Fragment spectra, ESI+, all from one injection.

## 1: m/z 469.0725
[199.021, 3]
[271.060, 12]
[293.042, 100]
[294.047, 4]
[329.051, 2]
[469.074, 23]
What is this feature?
Losses from the precursor: C6H8O6 to 293.042. Tentative formulas, best first: C19H21N2O8S2+ (score 0.11, explains 96%). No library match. Energy setting: 27.5.

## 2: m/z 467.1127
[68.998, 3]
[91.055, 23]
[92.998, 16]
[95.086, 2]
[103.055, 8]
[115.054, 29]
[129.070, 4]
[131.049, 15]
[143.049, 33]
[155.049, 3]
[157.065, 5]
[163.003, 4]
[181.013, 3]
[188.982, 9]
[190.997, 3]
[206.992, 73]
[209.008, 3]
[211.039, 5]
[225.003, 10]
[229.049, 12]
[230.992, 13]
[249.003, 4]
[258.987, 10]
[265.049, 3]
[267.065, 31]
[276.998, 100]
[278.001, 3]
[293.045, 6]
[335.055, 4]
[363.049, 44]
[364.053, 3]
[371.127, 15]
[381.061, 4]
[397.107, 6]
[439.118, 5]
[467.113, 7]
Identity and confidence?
Low-mass fragments fit 115.054 C9H7+, 103.055 C8H7+, 91.055 C7H7+. Often a marker: 91.055 (benzyl or tropylium); isomers are possible. Tentative formulas, best first: C20H23N2O9S+ (score 0.23, explains 100%). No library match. Energy setting: 27.5.

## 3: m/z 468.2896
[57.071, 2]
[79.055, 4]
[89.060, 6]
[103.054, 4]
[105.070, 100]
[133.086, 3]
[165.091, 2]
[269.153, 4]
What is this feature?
Ion C32H38NO2+, likely [M+NH4]+ of C32H34O2; structure open. Energy setting: 27.5.
Peak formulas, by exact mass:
105.070: C8H9+

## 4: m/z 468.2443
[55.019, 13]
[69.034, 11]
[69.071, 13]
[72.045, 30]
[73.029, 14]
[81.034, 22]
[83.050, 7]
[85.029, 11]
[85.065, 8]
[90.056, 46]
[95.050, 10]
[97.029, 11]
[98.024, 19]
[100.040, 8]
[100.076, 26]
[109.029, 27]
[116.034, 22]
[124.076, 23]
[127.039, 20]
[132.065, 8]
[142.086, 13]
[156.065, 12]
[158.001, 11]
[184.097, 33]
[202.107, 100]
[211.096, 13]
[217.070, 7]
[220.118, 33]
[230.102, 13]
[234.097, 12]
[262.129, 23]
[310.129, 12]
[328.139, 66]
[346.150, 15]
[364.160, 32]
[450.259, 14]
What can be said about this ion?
Tentative composition C20H38NO11+. Energy setting: 27.5.
Peak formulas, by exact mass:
55.019: C3H3O+
69.034: C4H5O+
69.071: C5H9+
73.029: C3H5O2+
81.034: C5H5O+
83.050: C5H7O+
85.029: C4H5O2+
85.065: C5H9O+
95.050: C6H7O+
97.029: C5H5O2+
109.029: C6H5O2+
127.039: C6H7O3+
156.065: C7H10NO3+
184.097: C9H14NO3+
202.107: C9H16NO4+
211.096: C11H15O4+
217.070: C9H13O6+
220.118: C9H18NO5+
230.102: C10H16NO5+
234.097: C9H16NO6+
262.129: C11H20NO6+
364.160: C15H26NO9+

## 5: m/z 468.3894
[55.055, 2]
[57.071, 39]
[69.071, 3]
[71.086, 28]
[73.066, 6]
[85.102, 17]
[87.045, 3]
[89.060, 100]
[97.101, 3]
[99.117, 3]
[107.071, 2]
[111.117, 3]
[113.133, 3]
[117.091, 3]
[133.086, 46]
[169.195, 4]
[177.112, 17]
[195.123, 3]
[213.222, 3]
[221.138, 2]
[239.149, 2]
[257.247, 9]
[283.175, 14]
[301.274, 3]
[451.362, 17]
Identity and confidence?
[M+NH4]+ of C24H50O7; a weak lead is Hexaethylene glycol monododecyl ether, CCCCCCCCCCCCOCCOCCOCCOCCOCCOCCO or something close to it. Class: Organooxygen compounds. Energy setting: 27.5.
Peak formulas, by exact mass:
57.071: C4H9+
71.086: C5H11+
73.066: C4H9O+
85.102: C6H13+
257.247: C16H33O2+
283.175: C12H27O7+
451.362: C24H51O7+ (loss of NH3)
Chance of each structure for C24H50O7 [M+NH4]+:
Hexaethylene glycol monododecyl ether, CCCCCCCCCCCCOCCOCCOCCOCCOCCOCCO: 0.57
other: 0.43

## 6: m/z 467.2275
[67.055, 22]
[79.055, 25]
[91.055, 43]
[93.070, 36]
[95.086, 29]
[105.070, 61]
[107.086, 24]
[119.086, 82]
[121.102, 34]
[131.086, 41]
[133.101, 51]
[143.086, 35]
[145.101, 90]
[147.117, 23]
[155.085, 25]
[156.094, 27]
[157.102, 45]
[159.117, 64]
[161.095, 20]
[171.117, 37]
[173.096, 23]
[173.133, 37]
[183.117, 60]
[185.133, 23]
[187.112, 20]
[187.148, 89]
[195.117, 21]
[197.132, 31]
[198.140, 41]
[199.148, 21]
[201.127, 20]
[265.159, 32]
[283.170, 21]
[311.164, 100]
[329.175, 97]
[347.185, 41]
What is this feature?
Ion C24H35O9+, likely [M+H]+ of C24H34O9; structure open. Energy setting: 27.5.
Peak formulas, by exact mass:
67.055: C5H7+
79.055: C6H7+
91.055: C7H7+
93.070: C7H9+
95.086: C7H11+
105.070: C8H9+
107.086: C8H11+
119.086: C9H11+
121.102: C9H13+
131.086: C10H11+
133.101: C10H13+
143.086: C11H11+
145.101: C11H13+
147.117: C11H15+
155.085: C12H11+
156.094: C12H12+•
157.102: C12H13+
159.117: C12H15+
161.095: C11H13O+
171.117: C13H15+
173.096: C12H13O+
173.133: C13H17+
183.117: C14H15+
185.133: C14H17+
187.112: C13H15O+
187.148: C14H19+
195.117: C15H15+
197.132: C15H17+
198.140: C15H18+•
199.148: C15H19+
201.127: C14H17O+
283.170: C19H23O2+
329.175: C20H25O4+
347.185: C20H27O5+

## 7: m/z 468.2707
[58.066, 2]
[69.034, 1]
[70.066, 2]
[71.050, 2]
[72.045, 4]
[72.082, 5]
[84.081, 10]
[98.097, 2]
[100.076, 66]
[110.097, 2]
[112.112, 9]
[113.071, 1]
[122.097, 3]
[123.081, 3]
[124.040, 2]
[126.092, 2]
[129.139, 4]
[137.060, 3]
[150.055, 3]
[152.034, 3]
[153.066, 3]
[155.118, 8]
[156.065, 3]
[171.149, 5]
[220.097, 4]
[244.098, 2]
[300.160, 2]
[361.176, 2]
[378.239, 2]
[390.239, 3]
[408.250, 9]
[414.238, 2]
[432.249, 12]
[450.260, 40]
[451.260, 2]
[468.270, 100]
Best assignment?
Losses from the precursor: H2O to 450.260, C2H4O2 to 408.250. Tentative formulas, best first: C23H38N3O7+ (score 0.89, explains 92%). Top candidate: [M+H]+ of C23H37N3O7. Assuming C23H38N3O7+: fragments: 450.260 C23H36N3O6+, 432.249 C23H34N3O5+, 408.250 C21H34N3O5+, 390.239 C21H32N3O4+, 220.097 C12H14NO3+, 171.149 C9H19N2O+, 156.065 C7H10NO3+, 155.118 C8H15N2O+, 153.066 C7H9N2O2+, 152.034 C7H6NO3+, 150.055 C8H8NO2+, 137.060 C8H9O2+, 129.139 C7H17N2+, 123.081 C8H11O+, 122.097 C8H12N+, 112.112 C7H14N+, 100.076 C5H10NO+, 84.081 C5H10N+, 72.082 C4H10N+, 72.045 C3H6NO+. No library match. Energy setting: 27.5.

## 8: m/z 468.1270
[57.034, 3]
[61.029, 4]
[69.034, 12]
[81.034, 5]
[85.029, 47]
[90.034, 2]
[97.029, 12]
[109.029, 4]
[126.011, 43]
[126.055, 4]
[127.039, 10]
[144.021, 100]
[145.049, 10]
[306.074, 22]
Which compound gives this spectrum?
Losses from the precursor: C6H10O5 to 306.074, C12H20O10 to 144.021. Low-mass fragments fit 127.039 C6H7O3+, 97.029 C5H5O2+, 85.029 C4H5O2+. Tentative formulas, best first: C22H23NNaO9+ (score 0.24, explains 86%). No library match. Energy setting: 27.5.

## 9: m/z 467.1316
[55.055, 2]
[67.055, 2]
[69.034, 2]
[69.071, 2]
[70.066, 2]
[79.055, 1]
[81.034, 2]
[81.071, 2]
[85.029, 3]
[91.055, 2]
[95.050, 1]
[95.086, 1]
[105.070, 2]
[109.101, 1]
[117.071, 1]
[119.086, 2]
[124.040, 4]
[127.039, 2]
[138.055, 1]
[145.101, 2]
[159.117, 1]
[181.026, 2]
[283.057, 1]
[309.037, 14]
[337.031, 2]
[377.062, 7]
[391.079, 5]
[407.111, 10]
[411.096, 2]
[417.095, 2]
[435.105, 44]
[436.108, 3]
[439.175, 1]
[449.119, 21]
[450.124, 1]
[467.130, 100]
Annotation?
Ion C23H24NaO9+, likely [M+Na]+ of C23H24O9; structure open. Energy setting: 27.5.
Peak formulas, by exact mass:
55.055: C4H7+
69.034: C4H5O+
69.071: C5H9+
85.029: C4H5O2+
91.055: C7H7+
119.086: C9H11+
127.039: C6H7O3+
145.101: C11H13+
181.026: C10H6NaO2+
309.037: C15H10NaO6+
377.062: C19H14NaO7+ (loss of C4H10O2)
391.079: C20H16NaO7+ (loss of C3H8O2)
407.111: C21H20NaO7+ (loss of C2H4O2)
435.105: C22H20NaO8+ (loss of CH4O)
467.130: precursor

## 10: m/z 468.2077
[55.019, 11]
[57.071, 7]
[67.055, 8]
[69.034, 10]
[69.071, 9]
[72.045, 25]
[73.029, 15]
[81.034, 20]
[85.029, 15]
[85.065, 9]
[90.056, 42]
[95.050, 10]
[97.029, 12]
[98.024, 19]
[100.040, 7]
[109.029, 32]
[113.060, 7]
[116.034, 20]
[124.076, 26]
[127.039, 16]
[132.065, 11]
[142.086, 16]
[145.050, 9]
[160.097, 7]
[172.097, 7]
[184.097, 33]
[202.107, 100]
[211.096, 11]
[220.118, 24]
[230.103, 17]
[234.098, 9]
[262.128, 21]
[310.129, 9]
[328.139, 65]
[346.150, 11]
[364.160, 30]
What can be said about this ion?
Ion C19H34NO12+, likely [M+H]+ of C19H33NO12; structure open. Energy setting: 27.5.
Peak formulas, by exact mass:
55.019: C3H3O+
57.071: C4H9+
67.055: C5H7+
69.034: C4H5O+
69.071: C5H9+
72.045: C3H6NO+
73.029: C3H5O2+
81.034: C5H5O+
85.029: C4H5O2+
85.065: C5H9O+
90.056: C3H8NO2+
95.050: C6H7O+
97.029: C5H5O2+
98.024: C4H4NO2+
100.040: C4H6NO2+
109.029: C6H5O2+
113.060: C6H9O2+
116.034: C4H6NO3+
124.076: C7H10NO+
127.039: C6H7O3+
132.065: C5H10NO3+
142.086: C7H12NO2+
145.050: C6H9O4+
160.097: C7H14NO3+
172.097: C8H14NO3+
184.097: C9H14NO3+
202.107: C9H16NO4+
211.096: C11H15O4+
220.118: C9H18NO5+
230.103: C10H16NO5+
234.098: C9H16NO6+
262.128: C11H20NO6+
346.150: C15H24NO8+
364.160: C15H26NO9+

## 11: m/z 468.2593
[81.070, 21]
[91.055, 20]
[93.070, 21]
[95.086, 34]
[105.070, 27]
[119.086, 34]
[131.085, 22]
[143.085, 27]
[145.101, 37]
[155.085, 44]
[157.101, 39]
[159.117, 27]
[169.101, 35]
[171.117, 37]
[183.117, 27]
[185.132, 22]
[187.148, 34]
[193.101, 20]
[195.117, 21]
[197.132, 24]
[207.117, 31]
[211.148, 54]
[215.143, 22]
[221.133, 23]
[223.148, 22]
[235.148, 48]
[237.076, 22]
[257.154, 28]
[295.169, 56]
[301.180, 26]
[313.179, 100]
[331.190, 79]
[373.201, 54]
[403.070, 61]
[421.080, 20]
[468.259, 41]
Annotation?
Ion C24H38NO8+, likely [M+NH4]+ of C24H34O8; structure open. Energy setting: 27.5.
Peak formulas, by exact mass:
81.070: C6H9+
91.055: C7H7+
93.070: C7H9+
95.086: C7H11+
105.070: C8H9+
119.086: C9H11+
131.085: C10H11+
143.085: C11H11+
145.101: C11H13+
155.085: C12H11+
157.101: C12H13+
159.117: C12H15+
169.101: C13H13+
171.117: C13H15+
183.117: C14H15+
185.132: C14H17+
187.148: C14H19+
193.101: C15H13+
195.117: C15H15+
197.132: C15H17+
207.117: C16H15+
211.148: C16H19+
215.143: C15H19O+
221.133: C17H17+
223.148: C17H19+
235.148: C18H19+
237.076: C12H13O5+
257.154: C17H21O2+
301.180: C19H25O3+
331.190: C20H27O4+
373.201: C22H29O5+ (loss of C2H9NO3)
468.259: precursor

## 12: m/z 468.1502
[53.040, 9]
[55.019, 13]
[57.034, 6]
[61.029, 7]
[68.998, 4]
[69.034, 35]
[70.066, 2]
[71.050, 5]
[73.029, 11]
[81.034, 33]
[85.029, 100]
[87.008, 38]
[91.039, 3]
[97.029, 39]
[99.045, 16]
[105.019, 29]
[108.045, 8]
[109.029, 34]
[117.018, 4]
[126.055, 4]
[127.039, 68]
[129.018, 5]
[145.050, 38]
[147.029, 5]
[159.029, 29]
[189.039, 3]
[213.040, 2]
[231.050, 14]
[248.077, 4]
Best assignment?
Ion C21H26NO11+, likely [M+NH4]+ of C21H22O11; structure open. Energy setting: 27.5.
Peak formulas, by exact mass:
53.040: C4H5+
55.019: C3H3O+
57.034: C3H5O+
61.029: C2H5O2+
68.998: C3HO2+
69.034: C4H5O+
71.050: C4H7O+
73.029: C3H5O2+
81.034: C5H5O+
85.029: C4H5O2+
87.008: C3H3O3+
97.029: C5H5O2+
99.045: C5H7O2+
105.019: C3H5O4+
109.029: C6H5O2+
127.039: C6H7O3+
129.018: C5H5O4+
145.050: C6H9O4+
147.029: C5H7O5+
159.029: C6H7O5+
231.050: C9H11O7+

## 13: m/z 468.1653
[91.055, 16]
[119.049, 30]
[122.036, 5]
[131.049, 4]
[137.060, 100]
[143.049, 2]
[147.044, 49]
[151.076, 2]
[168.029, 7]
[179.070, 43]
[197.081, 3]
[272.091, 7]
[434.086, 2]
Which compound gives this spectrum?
Tentative composition C25H26NO8+. Energy setting: 27.5.
Peak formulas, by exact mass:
91.055: C7H7+
119.049: C8H7O+
137.060: C8H9O2+
147.044: C9H7O2+
168.029: C7H6NO4+
179.070: C10H11O3+
272.091: C15H14NO4+

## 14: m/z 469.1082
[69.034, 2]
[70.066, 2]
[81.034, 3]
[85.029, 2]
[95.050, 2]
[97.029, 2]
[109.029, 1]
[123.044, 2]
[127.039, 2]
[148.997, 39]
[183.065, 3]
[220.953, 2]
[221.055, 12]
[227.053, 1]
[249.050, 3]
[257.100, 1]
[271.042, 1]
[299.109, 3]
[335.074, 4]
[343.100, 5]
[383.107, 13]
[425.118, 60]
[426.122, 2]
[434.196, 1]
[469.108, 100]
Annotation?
Losses from the precursor: CO2 to 425.118, C3H2O3 to 383.107. No confident formula. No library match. Energy setting: 27.5.

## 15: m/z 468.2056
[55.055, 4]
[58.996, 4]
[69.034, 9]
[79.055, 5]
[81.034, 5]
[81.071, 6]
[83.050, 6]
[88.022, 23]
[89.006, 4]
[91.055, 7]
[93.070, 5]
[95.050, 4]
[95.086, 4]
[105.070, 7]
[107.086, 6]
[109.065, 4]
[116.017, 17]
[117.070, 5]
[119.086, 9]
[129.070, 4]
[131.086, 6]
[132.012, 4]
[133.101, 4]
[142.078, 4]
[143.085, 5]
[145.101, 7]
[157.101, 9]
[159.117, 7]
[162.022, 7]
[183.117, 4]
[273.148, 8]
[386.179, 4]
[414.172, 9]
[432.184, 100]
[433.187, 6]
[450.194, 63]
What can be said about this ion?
Ion C23H34NO7S+, likely [M+H]+ of C23H33NO7S; structure open. Energy setting: 27.5.
Peak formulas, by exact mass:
55.055: C4H7+
69.034: C4H5O+
79.055: C6H7+
81.034: C5H5O+
81.071: C6H9+
83.050: C5H7O+
88.022: C3H6NS+
91.055: C7H7+
93.070: C7H9+
95.050: C6H7O+
95.086: C7H11+
105.070: C8H9+
107.086: C8H11+
116.017: C4H6NOS+
117.070: C9H9+
119.086: C9H11+
129.070: C10H9+
131.086: C10H11+
132.012: C4H6NO2S+
133.101: C10H13+
143.085: C11H11+
145.101: C11H13+
157.101: C12H13+
159.117: C12H15+
162.022: C5H8NO3S+
183.117: C14H15+
273.148: C17H21O3+
386.179: C22H28NO3S+ (loss of CH6O4)
414.172: C23H28NO4S+ (loss of 3 H2O)
432.184: C23H30NO5S+ (loss of 2 H2O)
450.194: C23H32NO6S+ (loss of H2O)

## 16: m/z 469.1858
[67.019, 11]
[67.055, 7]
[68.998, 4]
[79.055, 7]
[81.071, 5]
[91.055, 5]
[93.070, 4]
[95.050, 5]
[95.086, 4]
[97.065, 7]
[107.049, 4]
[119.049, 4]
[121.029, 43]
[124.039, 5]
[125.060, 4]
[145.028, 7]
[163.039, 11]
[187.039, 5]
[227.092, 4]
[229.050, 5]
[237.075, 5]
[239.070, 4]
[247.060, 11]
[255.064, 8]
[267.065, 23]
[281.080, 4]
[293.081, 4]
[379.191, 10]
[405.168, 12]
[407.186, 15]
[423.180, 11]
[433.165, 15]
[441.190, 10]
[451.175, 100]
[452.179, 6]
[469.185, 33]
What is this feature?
Ion C26H29O8+, likely [M+H]+ of C26H28O8; structure open. Energy setting: 27.5.
Peak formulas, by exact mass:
67.019: C4H3O+
67.055: C5H7+
79.055: C6H7+
81.071: C6H9+
91.055: C7H7+
93.070: C7H9+
95.050: C6H7O+
95.086: C7H11+
97.065: C6H9O+
107.049: C7H7O+
119.049: C8H7O+
121.029: C7H5O2+
145.028: C9H5O2+
163.039: C9H7O3+
187.039: C11H7O3+
227.092: C11H15O5+
229.050: C13H9O4+
237.075: C12H13O5+
239.070: C15H11O3+
247.060: C13H11O5+
267.065: C16H11O4+
281.080: C17H13O4+
293.081: C18H13O4+
379.191: C24H27O4+ (loss of C2H2O4)
407.186: C25H27O5+ (loss of CH2O3)
423.180: C25H27O6+ (loss of CH2O2)
433.165: C26H25O6+ (loss of 2 H2O)
441.190: C25H29O7+ (loss of CO)
451.175: C26H27O7+ (loss of H2O)
469.185: precursor

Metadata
Study organism: Scutellaria barbata
Acquired on: Q Exactive
Title: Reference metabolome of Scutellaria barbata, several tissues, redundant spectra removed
